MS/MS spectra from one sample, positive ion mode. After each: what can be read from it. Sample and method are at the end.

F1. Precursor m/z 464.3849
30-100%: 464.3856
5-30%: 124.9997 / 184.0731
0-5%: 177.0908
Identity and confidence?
Best ion formula, uncertain: C25H55NO4P+. Estimated probability 0.89. It comes off at 26.1 min.
Ranked candidates: CC(C)CCCC(C)CCCC(C)CCCC(C)CCOP(=O)([O-])OCC[N+](C)(C)C as [M+H]+ (22%); 6-[hexadecoxy(hydroxy)phosphoryl]oxyhexyl-trimethylazanium, CCCCCCCCCCCCCCCCOP(=O)([O-])OCCCCCC[N+](C)(C)C as [M+H]+ (9%); CCCCCCCCCCC(CCCCCCCC)COP(=O)(O)OCC[N+](C)(C)C as [M]+ (6%); CCCCCCCCCCCOP(=O)([O-])OCC[N+](C)(C)CCCCCCCCCC as [M+H]+ (3%); 2-[hydroxy(icosoxy)phosphoryl]oxyethyl-trimethylazanium, CCCCCCCCCCCCCCCCCCCCOP(=O)(O)OCC[N+](C)(C)C as [M]+ (3%); other (57%)
Annotated peaks: 124.9997: C2H6O4P+; 184.0731: C5H15NO4P+; 464.3856: precursor

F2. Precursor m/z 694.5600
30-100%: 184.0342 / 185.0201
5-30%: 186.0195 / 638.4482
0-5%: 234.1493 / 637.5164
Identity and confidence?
Best ion formula, uncertain: C38H79NO7P+. The selected precursor is its M+2 isotope peak. It comes off at 40.5 min.

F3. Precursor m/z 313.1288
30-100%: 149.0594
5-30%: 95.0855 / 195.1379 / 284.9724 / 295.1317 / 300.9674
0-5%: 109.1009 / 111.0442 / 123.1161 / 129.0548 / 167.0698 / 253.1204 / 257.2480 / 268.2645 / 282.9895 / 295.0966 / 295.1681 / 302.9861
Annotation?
Fragments with one fitting formula: 95.0855 C7H11+. Formula candidates: C15H21O7+, score 0.20; C16H17N4O3+, score 0.10. It comes off at 7.8 min.

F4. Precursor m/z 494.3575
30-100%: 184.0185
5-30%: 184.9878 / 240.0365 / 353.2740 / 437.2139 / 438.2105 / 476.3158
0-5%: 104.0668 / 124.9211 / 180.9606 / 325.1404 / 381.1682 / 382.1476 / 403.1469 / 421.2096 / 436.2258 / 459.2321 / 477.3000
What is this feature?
Ion formula C25H53NO6P+; adduct and structure open. A better scan would help confirm this. Some main peaks are unassigned, so the spectrum may be mixed. It comes off at 20.2 min.

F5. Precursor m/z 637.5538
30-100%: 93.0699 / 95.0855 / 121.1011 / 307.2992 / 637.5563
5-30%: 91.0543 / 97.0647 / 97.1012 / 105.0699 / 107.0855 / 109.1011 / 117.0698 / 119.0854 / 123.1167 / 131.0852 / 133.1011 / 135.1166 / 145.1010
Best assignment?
Best ion formula, uncertain: C43H73O3+. It comes off at 49.4 min.
Annotated peaks: 91.0543: C7H7+; 93.0699: C7H9+; 95.0855: C7H11+; 97.0647: C6H9O+; 97.1012: C7H13+; 105.0699: C8H9+; 107.0855: C8H11+; 109.1011: C8H13+; 117.0698: C9H9+; 119.0854: C9H11+; 121.1011: C9H13+; 123.1167: C9H15+; 131.0852: C10H11+; 133.1011: C10H13+; 135.1166: C10H15+; 145.1010: C11H13+; 307.2992: C21H39O+; 637.5563: precursor

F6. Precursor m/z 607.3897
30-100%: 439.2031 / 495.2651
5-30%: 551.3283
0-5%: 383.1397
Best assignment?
C38H56O4P+; most likely C38H55O4P as [M+H]+. No structure assigned. Estimated probability 0.88. It comes off at 48.0 min.
Ranked candidates for C38H55O4P [M+H]+: CC(C)(C)c1ccc(OP(=O)(Oc2ccc(C(C)(C)C)cc2C(C)(C)C)Oc2ccc(C(C)(C)C)cc2C(C)(C)C)cc1 (in silico) (16%); (2-tert-butylphenyl) bis(2,4-ditert-butylphenyl) phosphate, CC(C)(C)c1ccc(OP(=O)(Oc2ccccc2C(C)(C)C)Oc2ccc(C(C)(C)C)cc2C(C)(C)C)c(C(C)(C)C)c1 (4%); other (80%)
Annotated peaks: 383.1397: C22H24O4P+; 439.2031: C26H32O4P+; 495.2651: C30H40O4P+; 551.3283: C34H48O4P+ (C4H8 lost)

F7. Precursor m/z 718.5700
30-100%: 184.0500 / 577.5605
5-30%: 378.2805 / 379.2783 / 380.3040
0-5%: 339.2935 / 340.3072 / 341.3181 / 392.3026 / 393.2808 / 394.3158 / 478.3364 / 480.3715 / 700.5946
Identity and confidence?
Best ion formula, uncertain: C40H81NO7P+. A better scan would help confirm this. Estimated probability 0.74. It comes off at 51.0 min.
Annotated peaks: 378.2805: C26H36NO+

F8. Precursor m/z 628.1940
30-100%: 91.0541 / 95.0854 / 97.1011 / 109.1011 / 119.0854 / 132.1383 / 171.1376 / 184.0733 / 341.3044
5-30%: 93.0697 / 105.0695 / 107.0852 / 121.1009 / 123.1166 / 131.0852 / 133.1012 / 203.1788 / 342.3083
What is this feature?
Fragments with one fitting formula: 133.1012 C10H13+, 132.1383 C7H18NO+, 131.0852 C10H11+, 123.1166 C9H15+, 121.1009 C9H13+, 119.0854 C9H11+, 109.1011 C8H13+, 107.0852 C8H11+, 105.0695 C8H9+, 97.1011 C7H13+, 95.0854 C7H11+, 93.0697 C7H9+, 91.0541 C7H7+. Commonly read as 91.0541 (benzyl or tropylium), though other structures fit. It comes off at 24.2 min.

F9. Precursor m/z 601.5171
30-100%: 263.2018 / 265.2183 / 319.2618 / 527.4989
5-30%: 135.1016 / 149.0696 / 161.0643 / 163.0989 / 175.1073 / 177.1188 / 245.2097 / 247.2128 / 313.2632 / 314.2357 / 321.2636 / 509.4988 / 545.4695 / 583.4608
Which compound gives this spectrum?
Best ion formula, uncertain: C39H69O4+. It comes off at 40.5 min.

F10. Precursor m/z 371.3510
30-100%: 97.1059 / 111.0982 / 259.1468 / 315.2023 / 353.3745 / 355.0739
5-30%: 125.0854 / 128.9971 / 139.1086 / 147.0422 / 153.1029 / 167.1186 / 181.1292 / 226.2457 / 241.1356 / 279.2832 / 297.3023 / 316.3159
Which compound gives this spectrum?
Fragments with one fitting formula: 167.1186 C9H15N2O+, 153.1029 C8H13N2O+. It comes off at 28.7 min.

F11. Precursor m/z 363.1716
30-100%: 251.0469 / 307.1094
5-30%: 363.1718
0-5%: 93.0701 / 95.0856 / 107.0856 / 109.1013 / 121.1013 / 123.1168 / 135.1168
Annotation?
Best ion formula, uncertain: C20H28O4P+. Likely class: Organic phosphoric acids and derivatives. Possibly formed in the source. Estimated probability 0.72. It comes off at 16.9 min.
Annotated peaks: 95.0856: C7H11+; 251.0469: C12H12O4P+; 307.1094: C16H20O4P+ (C4H8 lost); 363.1718: precursor

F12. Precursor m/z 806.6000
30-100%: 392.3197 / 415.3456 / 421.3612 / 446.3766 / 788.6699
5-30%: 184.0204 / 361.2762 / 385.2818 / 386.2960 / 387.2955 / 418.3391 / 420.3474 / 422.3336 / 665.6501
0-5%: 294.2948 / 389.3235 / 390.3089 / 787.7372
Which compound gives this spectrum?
Best ion formula, uncertain: C47H85NO7P+. A better scan would help confirm this. Estimated probability 0.63. It comes off at 52.8 min.
Annotated peaks: 361.2762: C26H35N+•; 415.3456: C27H45NO2+•; 420.3474: C26H46NO3+; 446.3766: C25H53NO3P+; 665.6501: C46H83NO+•

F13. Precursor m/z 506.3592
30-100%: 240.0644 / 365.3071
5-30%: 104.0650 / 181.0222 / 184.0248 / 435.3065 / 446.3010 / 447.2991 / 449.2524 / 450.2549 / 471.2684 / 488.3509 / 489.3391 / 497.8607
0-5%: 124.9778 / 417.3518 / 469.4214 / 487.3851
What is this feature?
Best ion formula, uncertain: C26H53NO6P+. Estimated probability 0.55. It comes off at 19.3 min.
Annotated peaks: 446.3010: C23H45NO5P+ (C3H8O lost); 488.3509: C26H51NO5P+ (H2O lost)

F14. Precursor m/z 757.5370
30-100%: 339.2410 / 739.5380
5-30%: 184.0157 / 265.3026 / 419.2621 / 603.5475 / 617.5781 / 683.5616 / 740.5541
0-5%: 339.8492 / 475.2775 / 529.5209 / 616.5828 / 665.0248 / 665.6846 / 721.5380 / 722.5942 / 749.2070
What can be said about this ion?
Best ion formula, uncertain: C42H78O9P+. This ion alone may not settle the call. It comes off at 25.4 min.

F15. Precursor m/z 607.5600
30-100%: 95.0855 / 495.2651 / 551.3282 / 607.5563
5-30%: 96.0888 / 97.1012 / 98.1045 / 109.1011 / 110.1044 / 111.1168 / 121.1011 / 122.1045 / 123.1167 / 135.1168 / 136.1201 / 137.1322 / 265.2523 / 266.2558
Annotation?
Fragments with one fitting formula: 137.1322 C10H17+, 135.1168 C10H15+, 123.1167 C9H15+, 121.1011 C9H13+, 111.1168 C8H15+, 109.1011 C8H13+, 97.1012 C7H13+, 95.0855 C7H11+. It comes off at 30.5 min.

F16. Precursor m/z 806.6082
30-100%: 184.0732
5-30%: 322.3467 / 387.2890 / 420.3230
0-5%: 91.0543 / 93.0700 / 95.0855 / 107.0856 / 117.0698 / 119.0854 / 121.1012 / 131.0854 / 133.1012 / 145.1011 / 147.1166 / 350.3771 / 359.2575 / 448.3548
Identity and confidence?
Best ion formula, uncertain: C47H85NO7P+. Estimated probability 0.69. It comes off at 55.0 min.
Annotated peaks: 184.0732: C5H15NO4P+; 322.3467: C22H44N+; 359.2575: C23H35O3+; 387.2890: C25H39O3+; 420.3230: C22H47NO4P+

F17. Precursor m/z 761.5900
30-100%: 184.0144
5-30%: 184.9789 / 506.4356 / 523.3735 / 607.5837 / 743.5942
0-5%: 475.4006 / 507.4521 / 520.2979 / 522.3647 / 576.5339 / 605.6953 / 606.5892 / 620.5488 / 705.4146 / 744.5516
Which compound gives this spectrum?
Best ion formula, uncertain: C42H83NO8P+. The selected precursor is its M+1 isotope peak. Estimated probability 0.59. It comes off at 31.0 min.

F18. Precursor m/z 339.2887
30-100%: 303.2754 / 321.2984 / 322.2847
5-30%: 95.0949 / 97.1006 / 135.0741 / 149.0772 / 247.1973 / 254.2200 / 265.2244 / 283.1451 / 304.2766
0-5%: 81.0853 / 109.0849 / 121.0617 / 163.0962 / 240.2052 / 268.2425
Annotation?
Ion formula C21H39O3+; adduct and structure open. A better scan would help confirm this. Some main peaks are unassigned, so the spectrum may be mixed. It comes off at 31.0 min.

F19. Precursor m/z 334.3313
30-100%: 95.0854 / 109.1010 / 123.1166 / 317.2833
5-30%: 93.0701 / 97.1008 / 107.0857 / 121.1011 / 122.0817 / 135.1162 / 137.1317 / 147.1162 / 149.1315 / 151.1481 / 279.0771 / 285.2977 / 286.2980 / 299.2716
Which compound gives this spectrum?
Fragments with one fitting formula: 123.1166 C9H15+, 122.0817 C4H12NO3+, 121.1011 C9H13+, 109.1010 C8H13+, 107.0857 C8H11+, 97.1008 C7H13+, 95.0854 C7H11+, 93.0701 C7H9+. It comes off at 24.9 min.

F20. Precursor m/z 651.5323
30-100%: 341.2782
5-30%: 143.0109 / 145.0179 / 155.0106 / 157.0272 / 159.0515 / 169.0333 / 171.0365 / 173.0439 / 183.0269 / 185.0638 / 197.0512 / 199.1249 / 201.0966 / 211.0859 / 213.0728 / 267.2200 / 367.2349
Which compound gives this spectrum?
Ion formula C43H71O4+; adduct and structure open. A better scan would help confirm this. Some main peaks are unassigned, so the spectrum may be mixed. It comes off at 44.5 min.

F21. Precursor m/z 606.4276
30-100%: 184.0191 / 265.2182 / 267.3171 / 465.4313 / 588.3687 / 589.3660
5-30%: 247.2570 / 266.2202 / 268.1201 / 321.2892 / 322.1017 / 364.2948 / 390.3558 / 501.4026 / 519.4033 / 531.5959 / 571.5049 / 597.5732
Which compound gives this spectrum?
No confident match or formula. It comes off at 20.6 min.

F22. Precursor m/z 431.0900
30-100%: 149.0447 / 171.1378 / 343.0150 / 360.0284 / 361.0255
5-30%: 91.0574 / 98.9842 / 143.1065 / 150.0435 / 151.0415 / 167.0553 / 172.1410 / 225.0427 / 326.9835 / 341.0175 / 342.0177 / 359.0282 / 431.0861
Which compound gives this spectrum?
Formula candidates: C20H19N2O7S+, score 0.61. If right, neutral C20H18N2O7S, [M+H]+. Under C20H19N2O7S+: peaks explained: 167.0553 C5H11O6+, 149.0447 C5H9O5+, 91.0574 C4H11S+. It comes off at 23.2 min.

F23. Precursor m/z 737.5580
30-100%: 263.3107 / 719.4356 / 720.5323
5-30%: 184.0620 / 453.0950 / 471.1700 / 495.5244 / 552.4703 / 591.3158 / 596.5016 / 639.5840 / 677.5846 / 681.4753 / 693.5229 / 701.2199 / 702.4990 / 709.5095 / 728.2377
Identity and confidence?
Precursor loses NH3 to 720.5323, H3PO4 to 639.5840. It comes off at 20.5 min.

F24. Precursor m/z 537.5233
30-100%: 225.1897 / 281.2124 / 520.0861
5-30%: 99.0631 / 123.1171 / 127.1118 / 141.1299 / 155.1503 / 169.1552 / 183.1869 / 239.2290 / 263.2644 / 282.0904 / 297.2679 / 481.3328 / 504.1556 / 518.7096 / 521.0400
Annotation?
Fragments with one fitting formula: 127.1118 C8H15O+, 123.1171 C9H15+. It comes off at 51.1 min.

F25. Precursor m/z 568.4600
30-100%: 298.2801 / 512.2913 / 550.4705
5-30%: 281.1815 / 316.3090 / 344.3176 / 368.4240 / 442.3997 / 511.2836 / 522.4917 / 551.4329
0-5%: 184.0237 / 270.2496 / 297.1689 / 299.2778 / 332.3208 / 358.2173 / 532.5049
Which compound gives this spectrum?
Best ion formula, uncertain: C30H65NO6P+. The selected precursor is its M+2 isotope peak. It comes off at 31.5 min.

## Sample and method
Organism: Homo sapiens
Mass spectrometer: LTQ Orbitrap Velos
Study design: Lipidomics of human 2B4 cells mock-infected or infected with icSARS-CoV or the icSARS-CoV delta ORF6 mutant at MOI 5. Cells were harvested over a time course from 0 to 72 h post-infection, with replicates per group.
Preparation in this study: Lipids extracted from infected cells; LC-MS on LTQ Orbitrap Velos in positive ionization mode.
Time: 72 h post-infection
Treatment: mock infection
Method: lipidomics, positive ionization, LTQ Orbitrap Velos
Dose: MOI 5
Material: cells
Strain: 2B4
Title: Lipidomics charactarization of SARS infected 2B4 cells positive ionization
Keywords: proteomics
